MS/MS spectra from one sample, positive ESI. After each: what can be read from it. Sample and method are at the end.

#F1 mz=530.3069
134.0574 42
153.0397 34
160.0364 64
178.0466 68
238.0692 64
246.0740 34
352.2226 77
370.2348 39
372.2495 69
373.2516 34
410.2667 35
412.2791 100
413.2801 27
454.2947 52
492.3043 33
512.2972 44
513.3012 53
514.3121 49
Tentative formulas, best first: C28H45NNaO7+ (score 0.23, explains 96%). Precursor loses H2O to 512.2972. Retention time: 551 s.

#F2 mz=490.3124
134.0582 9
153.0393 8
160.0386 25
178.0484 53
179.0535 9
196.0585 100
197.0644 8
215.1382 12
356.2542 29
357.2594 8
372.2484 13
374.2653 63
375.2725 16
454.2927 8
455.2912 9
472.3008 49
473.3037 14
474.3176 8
Tentative formulas, best first: C26H45NNaO6+ (score 0.33, explains 89%). Precursor loses H2O to 472.3008. Retention time: 552 s.

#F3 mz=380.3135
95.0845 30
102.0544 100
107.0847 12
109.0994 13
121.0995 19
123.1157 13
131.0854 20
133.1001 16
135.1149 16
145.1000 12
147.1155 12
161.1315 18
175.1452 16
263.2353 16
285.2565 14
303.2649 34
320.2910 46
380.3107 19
Likely formula C23H41NO3 ([M+H]+, ion C23H42NO3+). Estimated probability 0.72. Retention time: 554 s.
Annotated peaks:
- 380.3107 C23H42NO3+ precursor
- 303.2649 C21H35O+
- 285.2565 C21H33+
- 263.2353 C18H31O+
- 161.1315 C12H17+
- 147.1155 C11H15+
- 145.1000 C11H13+
- 133.1001 C10H13+
- 131.0854 C10H11+
- 123.1157 C9H15+
- 121.0995 C9H13+
- 107.0847 C8H11+
- 102.0544 C4H8NO2+
- 95.0845 C7H11+

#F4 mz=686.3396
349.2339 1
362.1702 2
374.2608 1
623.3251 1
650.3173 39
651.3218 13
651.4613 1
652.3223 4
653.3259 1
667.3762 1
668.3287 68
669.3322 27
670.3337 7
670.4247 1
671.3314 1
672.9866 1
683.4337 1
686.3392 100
Tentative formulas, best first: C33H52NO14+ (score 0.42, explains 72%); C37H49N3NaO8+ (score 0.37, explains 75%). Precursor loses H2O to 668.3287, 2 H2O to 650.3173. Retention time: 557 s.

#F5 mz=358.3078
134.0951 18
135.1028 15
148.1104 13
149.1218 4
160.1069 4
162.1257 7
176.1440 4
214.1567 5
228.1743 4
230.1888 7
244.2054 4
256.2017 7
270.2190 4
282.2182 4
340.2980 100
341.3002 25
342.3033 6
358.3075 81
Tentative formulas, best first: C24H40NO+ (score 0.94, explains 55%). Top candidate: [M+H]+ of C24H39NO. Under C24H40NO+: fragment formulas: 340.2980 C24H38N+, 230.1888 C16H24N+, 228.1743 C16H22N+, 214.1567 C15H20N+, 148.1104 C10H14N+, 134.0951 C9H12N+. Precursor loses H2O to 340.2980. Retention time: 557 s.

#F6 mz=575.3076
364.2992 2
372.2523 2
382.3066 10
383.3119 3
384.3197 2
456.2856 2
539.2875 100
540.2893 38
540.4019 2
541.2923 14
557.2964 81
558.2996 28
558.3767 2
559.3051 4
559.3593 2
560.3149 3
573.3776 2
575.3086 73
Tentative composition C30H49NaO7P+. Another ion of the same compound would help confirm this. Estimated probability 0.67. Retention time: 558 s.
Annotated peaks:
- 575.3086 C30H49NaO7P+ precursor
- 557.2964 C30H47NaO6P+

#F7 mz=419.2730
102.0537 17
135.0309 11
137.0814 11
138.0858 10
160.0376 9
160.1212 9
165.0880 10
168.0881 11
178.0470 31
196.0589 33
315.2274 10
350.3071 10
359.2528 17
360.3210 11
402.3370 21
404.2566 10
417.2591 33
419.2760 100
Precursor loses C2H4O2 to 359.2528. Fragments with one fitting formula: 102.0537 C4H8NO2+. Retention time: 559 s.

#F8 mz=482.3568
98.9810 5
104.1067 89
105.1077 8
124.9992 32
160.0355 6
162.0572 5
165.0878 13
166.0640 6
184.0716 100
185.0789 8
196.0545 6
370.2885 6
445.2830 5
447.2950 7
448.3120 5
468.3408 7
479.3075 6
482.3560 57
Likely the lipid LPC O-16:0 (C24H52NO6P, [M+H]+). Estimated probability 0.72. Retention time: 561 s.
Annotated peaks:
- 482.3560 C24H53NO6P+ precursor
- 468.3408 C23H51NO6P+
- 184.0716 C5H15NO4P+
- 160.0355 C2H11NO5P+
- 124.9992 C2H6O4P+
- 104.1067 C5H14NO+

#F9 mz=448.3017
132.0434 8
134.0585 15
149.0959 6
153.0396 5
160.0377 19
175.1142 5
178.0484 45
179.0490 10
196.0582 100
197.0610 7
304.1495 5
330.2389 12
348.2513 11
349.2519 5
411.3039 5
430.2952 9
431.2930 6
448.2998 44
The ion is C26H42NO5+. Estimated probability 0.98. Retention time: 562 s.
Annotated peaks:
- 448.2998 C26H42NO5+ precursor
- 430.2952 C26H40NO4+
- 348.2513 C21H34NO3+
- 178.0484 C9H8NO3+
- 160.0377 C9H6NO2+
- 149.0959 C10H13O+
- 134.0585 C8H8NO+
- 132.0434 C8H6NO+

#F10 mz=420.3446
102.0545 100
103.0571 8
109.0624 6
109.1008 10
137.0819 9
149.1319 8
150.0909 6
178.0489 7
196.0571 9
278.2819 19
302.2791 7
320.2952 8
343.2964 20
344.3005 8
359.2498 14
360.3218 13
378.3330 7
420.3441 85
Tentative formulas, best first: C26H46NO3+ (score 0.46, explains 65%). Precursor loses C2H4O2 to 360.3218. Fragments with one fitting formula: 149.1319 C11H17+, 109.1008 C8H13+, 102.0545 C4H8NO2+. Retention time: 563 s.

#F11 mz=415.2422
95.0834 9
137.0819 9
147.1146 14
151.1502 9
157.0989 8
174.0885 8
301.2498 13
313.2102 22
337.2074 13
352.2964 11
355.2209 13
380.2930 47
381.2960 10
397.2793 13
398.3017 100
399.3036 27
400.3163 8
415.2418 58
Precursor loses C2H4O2 to 355.2209. Retention time: 563 s.

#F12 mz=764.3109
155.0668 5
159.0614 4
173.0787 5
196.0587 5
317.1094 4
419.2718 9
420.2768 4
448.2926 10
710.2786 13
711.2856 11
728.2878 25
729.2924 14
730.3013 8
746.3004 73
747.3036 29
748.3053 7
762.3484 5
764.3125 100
Tentative composition C37H43N9NaO8+. Estimated probability 0.59. Retention time: 567 s.
Annotated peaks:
- 764.3125 C37H43N9NaO8+ precursor
- 746.3004 C37H41N9NaO7+

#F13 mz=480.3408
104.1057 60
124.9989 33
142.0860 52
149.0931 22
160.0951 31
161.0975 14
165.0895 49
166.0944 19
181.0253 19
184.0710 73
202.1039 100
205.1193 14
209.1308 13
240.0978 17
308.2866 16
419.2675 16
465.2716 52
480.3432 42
Tentative composition C24H51NO6P+. A better scan would help confirm this. Retention time: 567 s.

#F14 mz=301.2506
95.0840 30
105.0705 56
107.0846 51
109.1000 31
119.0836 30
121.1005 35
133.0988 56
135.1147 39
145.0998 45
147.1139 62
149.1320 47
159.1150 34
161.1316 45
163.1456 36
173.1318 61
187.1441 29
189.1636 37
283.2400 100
Tentative composition C21H33O+. Retention time: 568 s.

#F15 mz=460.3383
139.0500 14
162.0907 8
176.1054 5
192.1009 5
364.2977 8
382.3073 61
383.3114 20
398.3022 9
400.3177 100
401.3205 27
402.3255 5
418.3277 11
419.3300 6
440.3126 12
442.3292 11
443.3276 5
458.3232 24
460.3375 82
Tentative formulas, best first: C28H46NO4+ (score 0.65, explains 75%). Under C28H46NO4+: assigned ions: 442.3292 C28H44NO3+, 418.3277 C26H44NO3+, 400.3177 C26H42NO2+, 398.3022 C26H40NO2+, 382.3073 C26H40NO+, 364.2977 C26H38N+, 192.1009 C11H14NO2+, 176.1054 C11H14NO+, 162.0907 C10H12NO+. Precursor loses H2O to 442.3292, C2H2O to 418.3277, C2H4O2 to 400.3177. Retention time: 571 s.

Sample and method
Organisms in the study include: Homo sapiens, Rattus norvegicus
Acquired on: maXis
Preparation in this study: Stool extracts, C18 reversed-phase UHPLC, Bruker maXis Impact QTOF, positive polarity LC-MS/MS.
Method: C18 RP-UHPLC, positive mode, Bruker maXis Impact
Material: stool
Dataset: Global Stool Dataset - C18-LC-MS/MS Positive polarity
